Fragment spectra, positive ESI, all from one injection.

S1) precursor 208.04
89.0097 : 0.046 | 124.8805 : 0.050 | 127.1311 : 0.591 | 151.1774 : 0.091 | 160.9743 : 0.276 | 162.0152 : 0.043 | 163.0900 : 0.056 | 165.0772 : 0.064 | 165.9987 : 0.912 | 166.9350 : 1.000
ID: Likely inorganic or metal-containing ion. This scan alone may not settle the call. Estimated probability 0.78. Retention time: 20.6 min.

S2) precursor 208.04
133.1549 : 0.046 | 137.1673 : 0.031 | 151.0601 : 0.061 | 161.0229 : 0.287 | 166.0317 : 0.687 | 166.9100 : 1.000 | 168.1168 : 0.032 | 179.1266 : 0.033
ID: Likely inorganic or metal-containing ion. This scan alone may not settle the call. Estimated probability 0.75. Retention time: 21.1 min.

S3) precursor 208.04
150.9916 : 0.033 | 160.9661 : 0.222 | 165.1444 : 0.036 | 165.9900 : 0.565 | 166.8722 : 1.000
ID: Likely inorganic or metal-containing ion. This scan alone may not settle the call. Estimated probability 0.69. Retention time: 21.1 min.

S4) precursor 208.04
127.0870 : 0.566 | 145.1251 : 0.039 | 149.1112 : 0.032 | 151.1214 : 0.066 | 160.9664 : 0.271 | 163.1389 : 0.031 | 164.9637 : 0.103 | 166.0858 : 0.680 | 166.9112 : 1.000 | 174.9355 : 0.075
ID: Likely inorganic or metal-containing ion. This scan alone may not settle the call. Estimated probability 0.77. Retention time: 21.1 min.

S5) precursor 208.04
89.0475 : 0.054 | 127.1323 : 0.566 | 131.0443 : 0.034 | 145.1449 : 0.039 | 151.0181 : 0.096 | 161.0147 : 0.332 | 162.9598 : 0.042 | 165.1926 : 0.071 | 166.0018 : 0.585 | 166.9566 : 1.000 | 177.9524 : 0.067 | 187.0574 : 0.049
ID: Likely inorganic or metal-containing ion. This scan alone may not settle the call. Estimated probability 0.78. Retention time: 20.6 min.

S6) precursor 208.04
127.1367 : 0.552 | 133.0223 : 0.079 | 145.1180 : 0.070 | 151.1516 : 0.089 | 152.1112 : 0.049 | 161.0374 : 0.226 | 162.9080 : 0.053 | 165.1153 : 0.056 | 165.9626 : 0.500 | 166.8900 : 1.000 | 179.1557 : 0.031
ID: Likely inorganic or metal-containing ion. This scan alone may not settle the call. Estimated probability 0.76. Retention time: 21.0 min.

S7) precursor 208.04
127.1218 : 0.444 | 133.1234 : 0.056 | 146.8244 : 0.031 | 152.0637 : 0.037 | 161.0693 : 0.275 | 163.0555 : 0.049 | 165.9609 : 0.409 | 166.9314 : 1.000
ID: Likely inorganic or metal-containing ion. Estimated probability 0.80. Retention time: 21.0 min.

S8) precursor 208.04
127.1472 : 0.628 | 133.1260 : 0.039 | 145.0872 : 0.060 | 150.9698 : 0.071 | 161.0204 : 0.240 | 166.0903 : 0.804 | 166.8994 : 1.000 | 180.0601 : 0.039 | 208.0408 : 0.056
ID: Likely inorganic or metal-containing ion. This scan alone may not settle the call. Estimated probability 0.75. Retention time: 21.1 min.

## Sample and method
Organism: Thalassiosira pseudonana
Acquired on: Thermo Scientific LTQ FT Ultra
Preparation in this study: Extracts reconstituted in 90:10 water:acetonitrile; reverse-phase Synergi Fusion-RP column; LTQ FT Ultra, ESI positive, m/z 100-1000.
Method: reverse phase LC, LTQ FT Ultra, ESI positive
Extract: 90:10 water:acetonitrile
Data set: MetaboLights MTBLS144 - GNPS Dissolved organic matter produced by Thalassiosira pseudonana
Keywords: Thalassiosira pseudonana
MassIVE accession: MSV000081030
